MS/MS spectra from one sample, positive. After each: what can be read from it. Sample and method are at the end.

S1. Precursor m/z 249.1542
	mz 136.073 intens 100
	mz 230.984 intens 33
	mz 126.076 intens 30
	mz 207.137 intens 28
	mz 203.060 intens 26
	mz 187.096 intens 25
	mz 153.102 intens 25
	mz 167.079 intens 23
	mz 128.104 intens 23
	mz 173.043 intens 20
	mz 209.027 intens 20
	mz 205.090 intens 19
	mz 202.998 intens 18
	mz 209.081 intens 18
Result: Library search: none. No confident formula. Retention time: 1.5 min.

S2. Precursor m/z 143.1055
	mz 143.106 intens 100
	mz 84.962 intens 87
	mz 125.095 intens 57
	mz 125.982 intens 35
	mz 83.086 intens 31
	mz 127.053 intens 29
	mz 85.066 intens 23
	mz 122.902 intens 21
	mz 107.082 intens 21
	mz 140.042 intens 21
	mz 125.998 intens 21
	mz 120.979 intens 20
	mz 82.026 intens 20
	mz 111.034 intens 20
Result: Tentative composition C8H15O2+. Some main peaks are unassigned, so the spectrum may be mixed. Retention time: 1.5 min.

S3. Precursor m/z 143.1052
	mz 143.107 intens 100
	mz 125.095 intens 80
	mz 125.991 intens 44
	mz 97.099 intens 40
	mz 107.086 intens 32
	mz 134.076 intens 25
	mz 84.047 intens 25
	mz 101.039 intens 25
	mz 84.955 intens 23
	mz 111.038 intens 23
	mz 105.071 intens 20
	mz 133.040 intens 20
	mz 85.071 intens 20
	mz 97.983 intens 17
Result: Composition C8H15O2+; not identified further. A better scan would help confirm this. Retention time: 1.5 min.

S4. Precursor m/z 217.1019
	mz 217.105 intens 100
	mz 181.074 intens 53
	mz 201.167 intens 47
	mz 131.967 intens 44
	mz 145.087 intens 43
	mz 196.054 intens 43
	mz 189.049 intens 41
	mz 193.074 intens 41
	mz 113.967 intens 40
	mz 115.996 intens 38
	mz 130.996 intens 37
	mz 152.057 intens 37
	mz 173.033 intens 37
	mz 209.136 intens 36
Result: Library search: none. No confident formula. Retention time: 1.5 min.

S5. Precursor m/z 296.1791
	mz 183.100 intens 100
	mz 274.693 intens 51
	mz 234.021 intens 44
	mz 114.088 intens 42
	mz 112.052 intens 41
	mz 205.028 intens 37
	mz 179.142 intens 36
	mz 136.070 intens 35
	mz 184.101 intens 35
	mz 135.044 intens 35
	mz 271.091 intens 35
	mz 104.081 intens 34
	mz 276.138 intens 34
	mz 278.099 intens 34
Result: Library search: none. No confident formula. Low-mass fragments fit 104.081 C3H10N3O+. Retention time: 1.5 min.

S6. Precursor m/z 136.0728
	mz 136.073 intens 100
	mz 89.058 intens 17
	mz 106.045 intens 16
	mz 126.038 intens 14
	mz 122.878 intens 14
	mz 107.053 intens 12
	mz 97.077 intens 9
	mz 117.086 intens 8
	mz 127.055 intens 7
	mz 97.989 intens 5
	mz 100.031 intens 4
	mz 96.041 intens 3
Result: Tentative composition C6H11NNaO+. A better scan would help confirm this. Retention time: 1.5 min.

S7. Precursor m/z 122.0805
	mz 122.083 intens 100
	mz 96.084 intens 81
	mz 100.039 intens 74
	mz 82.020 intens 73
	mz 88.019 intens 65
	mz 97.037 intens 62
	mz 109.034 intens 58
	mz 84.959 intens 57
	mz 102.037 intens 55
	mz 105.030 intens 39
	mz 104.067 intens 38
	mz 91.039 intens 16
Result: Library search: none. No confident formula. Mass differences fit CH5N to 91.039. Low-mass fragments fit 91.039 C3H7O3+. Retention time: 1.5 min.

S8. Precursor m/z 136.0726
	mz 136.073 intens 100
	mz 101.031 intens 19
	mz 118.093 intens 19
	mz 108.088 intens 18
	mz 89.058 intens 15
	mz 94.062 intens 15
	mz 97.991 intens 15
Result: Tentative composition C6H11NNaO+. A better scan would help confirm this. Retention time: 1.6 min.

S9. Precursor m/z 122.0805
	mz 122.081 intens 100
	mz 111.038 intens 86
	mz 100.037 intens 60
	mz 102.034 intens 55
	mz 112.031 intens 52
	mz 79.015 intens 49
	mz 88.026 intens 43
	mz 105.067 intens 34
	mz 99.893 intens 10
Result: Tentative composition C4H12NO3+. Some main peaks are unassigned, so the spectrum may be mixed. Retention time: 1.6 min.

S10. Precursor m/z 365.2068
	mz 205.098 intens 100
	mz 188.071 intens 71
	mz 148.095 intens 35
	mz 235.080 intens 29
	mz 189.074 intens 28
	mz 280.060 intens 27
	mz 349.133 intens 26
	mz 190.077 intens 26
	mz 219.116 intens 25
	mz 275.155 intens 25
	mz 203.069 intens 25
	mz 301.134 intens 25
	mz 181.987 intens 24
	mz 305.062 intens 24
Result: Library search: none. No confident formula. Retention time: 1.6 min.

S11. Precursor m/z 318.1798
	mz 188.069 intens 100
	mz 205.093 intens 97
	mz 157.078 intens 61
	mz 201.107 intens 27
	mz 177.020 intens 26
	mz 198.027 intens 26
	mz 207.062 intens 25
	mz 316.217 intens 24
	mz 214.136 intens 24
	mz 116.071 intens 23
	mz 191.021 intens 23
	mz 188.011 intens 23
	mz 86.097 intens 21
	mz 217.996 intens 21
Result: Tentatively H-ile-trp-oh, CCC(C)C(N)C(=O)NC(Cc1c[nH]c2ccccc12)C(=O)O or a related isomer (C17H23N3O3, [M+H]+). Some main peaks are unassigned, so the spectrum may be mixed. Retention time: 1.7 min.

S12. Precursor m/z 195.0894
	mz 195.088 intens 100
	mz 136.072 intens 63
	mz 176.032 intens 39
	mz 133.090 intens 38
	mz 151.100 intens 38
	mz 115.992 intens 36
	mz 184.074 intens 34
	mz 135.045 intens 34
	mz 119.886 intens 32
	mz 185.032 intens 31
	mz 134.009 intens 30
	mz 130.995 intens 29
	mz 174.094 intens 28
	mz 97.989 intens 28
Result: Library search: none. No confident formula. Mass differences fit CO2 to 151.100. Retention time: 1.7 min.

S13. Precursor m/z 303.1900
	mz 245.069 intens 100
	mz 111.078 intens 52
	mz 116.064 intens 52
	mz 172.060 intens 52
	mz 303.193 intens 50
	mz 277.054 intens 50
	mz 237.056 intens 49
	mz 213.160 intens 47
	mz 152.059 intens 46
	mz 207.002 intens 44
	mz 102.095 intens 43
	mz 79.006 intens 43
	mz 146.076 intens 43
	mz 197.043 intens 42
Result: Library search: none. No confident formula. Retention time: 1.7 min.

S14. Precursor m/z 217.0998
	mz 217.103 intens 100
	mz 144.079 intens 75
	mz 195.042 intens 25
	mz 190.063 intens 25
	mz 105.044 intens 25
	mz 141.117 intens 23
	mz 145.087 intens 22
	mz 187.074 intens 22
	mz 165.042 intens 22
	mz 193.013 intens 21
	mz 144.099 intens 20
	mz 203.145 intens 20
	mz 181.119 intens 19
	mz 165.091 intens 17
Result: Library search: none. No confident formula. Retention time: 1.7 min.

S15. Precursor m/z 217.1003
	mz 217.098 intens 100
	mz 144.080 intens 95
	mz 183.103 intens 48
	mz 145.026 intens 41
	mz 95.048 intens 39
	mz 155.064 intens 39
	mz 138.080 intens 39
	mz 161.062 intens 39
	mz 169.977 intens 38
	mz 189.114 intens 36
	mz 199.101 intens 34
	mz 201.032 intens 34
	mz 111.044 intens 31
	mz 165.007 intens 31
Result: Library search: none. No confident formula. Low-mass fragments fit 111.044 C6H7O2+. Retention time: 1.7 min.

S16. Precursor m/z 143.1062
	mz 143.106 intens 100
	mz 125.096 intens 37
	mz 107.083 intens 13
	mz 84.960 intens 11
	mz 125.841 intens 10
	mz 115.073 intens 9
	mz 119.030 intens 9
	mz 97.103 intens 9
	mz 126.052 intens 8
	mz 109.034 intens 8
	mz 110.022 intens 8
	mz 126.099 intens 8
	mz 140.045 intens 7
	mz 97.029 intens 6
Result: Composition C8H15O2+; not identified further. Retention time: 1.7 min.

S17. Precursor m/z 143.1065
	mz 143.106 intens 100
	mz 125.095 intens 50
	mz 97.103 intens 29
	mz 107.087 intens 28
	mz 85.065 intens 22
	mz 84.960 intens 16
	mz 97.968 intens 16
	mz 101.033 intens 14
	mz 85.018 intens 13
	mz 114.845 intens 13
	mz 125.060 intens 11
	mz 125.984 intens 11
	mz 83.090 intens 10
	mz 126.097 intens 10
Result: Composition C8H15O2+; not identified further. Retention time: 1.8 min.

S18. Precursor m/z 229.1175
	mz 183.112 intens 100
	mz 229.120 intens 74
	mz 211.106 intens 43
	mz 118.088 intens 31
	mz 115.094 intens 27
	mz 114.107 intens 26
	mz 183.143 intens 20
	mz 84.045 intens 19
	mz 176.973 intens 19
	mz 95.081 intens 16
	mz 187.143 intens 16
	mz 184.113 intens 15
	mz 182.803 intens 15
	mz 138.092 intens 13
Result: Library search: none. No confident formula. Mass differences fit H2O to 211.106, CH2O2 to 183.112. Retention time: 1.8 min.

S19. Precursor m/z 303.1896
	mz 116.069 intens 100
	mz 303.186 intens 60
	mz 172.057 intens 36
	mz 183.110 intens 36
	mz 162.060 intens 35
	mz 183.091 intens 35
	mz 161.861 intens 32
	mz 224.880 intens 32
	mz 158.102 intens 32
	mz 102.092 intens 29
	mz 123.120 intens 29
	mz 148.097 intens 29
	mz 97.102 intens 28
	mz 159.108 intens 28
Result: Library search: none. No confident formula. Low-mass fragments fit 148.097 C6H14NO3+, 102.092 C5H12NO+. Retention time: 1.8 min.

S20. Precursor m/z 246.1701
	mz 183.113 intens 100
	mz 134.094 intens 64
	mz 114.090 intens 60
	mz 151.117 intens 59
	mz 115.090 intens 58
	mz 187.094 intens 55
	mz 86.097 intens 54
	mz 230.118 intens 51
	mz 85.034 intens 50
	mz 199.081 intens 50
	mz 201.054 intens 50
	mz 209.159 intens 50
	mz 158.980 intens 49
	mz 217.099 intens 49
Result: Tentative composition C12H24NO4+. A better scan would help confirm this. Some main peaks are unassigned, so the spectrum may be mixed. Retention time: 1.8 min.

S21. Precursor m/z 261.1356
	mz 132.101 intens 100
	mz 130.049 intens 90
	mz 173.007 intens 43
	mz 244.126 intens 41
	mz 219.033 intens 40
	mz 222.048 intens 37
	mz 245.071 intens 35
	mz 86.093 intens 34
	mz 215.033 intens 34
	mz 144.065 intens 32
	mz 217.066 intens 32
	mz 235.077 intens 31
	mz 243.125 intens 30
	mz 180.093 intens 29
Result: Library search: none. No confident formula. Mass differences fit H2O to 243.125. Retention time: 1.8 min.

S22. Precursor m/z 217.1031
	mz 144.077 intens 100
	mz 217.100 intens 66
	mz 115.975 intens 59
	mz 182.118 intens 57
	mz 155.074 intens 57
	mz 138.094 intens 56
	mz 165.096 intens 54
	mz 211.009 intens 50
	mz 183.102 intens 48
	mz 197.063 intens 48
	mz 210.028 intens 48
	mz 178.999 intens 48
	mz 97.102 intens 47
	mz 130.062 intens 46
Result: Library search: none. No confident formula. Low-mass fragments fit 97.102 C7H13+. Retention time: 1.8 min.

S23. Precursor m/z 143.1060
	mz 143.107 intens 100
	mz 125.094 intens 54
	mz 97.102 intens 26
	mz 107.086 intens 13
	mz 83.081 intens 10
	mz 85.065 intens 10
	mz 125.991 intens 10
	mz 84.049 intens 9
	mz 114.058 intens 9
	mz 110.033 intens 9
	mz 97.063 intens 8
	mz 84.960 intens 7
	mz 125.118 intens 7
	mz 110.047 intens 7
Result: Composition C8H15O2+; not identified further. Retention time: 1.8 min.

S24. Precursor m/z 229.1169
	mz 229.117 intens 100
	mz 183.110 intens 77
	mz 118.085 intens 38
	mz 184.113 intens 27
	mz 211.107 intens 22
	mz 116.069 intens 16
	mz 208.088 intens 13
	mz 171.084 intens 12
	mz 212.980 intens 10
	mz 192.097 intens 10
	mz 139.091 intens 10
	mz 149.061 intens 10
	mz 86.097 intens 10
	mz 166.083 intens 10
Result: Composition C10H17N2O4+; not identified further. A better scan would help confirm this. Retention time: 1.8 min.

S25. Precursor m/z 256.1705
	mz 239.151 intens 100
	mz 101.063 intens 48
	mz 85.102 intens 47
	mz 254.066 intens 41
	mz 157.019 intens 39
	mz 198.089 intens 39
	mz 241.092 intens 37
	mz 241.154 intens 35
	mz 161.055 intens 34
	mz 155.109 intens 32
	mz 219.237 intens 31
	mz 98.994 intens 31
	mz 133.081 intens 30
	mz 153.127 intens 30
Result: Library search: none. No confident formula. Low-mass fragments fit 85.102 C6H13+. Retention time: 1.9 min.

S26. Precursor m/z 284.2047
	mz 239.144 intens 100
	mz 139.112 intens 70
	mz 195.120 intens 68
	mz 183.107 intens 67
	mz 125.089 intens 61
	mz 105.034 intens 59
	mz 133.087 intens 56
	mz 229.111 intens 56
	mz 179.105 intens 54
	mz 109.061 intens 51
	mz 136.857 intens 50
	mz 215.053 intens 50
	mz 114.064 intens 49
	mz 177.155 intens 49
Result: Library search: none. No confident formula. Low-mass fragments fit 139.112 C9H15O+. Retention time: 1.9 min.

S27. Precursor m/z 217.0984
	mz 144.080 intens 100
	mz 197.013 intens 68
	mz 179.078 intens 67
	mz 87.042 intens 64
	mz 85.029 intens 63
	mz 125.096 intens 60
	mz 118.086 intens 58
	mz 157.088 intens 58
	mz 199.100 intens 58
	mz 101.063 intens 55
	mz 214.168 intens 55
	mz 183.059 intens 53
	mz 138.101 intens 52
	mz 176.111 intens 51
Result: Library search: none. No confident formula. Low-mass fragments fit 144.080 C10H10N+, 85.029 C4H5O2+. Retention time: 1.9 min.

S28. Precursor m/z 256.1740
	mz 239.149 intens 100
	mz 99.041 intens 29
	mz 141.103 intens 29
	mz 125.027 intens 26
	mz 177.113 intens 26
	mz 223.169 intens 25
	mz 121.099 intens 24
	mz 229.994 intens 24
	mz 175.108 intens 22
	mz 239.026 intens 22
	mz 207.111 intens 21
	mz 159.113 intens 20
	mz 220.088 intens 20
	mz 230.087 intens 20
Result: Composition C10H26NO6+; not identified further. A better scan would help confirm this. Some main peaks are unassigned, so the spectrum may be mixed. Retention time: 1.9 min.

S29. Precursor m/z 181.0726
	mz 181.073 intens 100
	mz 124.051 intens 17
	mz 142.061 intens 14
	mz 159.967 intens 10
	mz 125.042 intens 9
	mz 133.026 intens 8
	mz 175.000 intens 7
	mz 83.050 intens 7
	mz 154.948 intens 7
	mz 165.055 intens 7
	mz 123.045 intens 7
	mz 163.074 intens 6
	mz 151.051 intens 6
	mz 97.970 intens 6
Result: Tentative composition C7H9N4O2+. A better scan would help confirm this. Retention time: 1.9 min.

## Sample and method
Species: Homo sapiens
Instrument: maXis
Clinical group: healthy
Method: C18 reverse phase, ESI positive, maXis Impact HD
Extract: ethanol-water (1:1)
Material: skin swab, ring finger
Title: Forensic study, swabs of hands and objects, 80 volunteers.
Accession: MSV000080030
